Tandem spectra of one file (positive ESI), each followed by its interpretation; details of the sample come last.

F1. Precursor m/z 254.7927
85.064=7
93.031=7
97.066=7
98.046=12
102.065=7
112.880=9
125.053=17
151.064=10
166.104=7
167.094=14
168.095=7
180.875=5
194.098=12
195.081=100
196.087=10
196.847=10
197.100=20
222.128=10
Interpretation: No annotation. Elutes at 16 s.

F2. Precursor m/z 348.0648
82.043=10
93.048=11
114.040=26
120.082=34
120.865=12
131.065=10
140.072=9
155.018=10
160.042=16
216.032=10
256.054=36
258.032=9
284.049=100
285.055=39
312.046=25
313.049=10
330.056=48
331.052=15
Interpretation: Neutral losses: H2O to 330.056, CH2O2 + H2O to 284.049. Elutes at 198 s.

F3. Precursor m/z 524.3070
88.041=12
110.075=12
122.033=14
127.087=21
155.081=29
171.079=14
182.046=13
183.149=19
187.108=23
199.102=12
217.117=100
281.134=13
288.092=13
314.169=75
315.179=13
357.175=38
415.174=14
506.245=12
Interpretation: Ion formula probably C25H42N5O7+. The call may need more than this one scan. Elutes at 174 s.
Peaks: 127.087 C6H11N2O+ | 155.081 C7H11N2O2+ | 183.149 C10H19N2O+ | 187.108 C8H15N2O3+ | 288.092 C9H14N5O6+ | 357.175 C15H25N4O6+

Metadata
Species named by the depositors: Homo sapiens
MS platform: maXis
Preparation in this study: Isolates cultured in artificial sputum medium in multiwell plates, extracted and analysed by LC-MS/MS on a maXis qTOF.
Material: culture
Medium: artificial sputum medium
Project: CF Strains ASM Media
Accession: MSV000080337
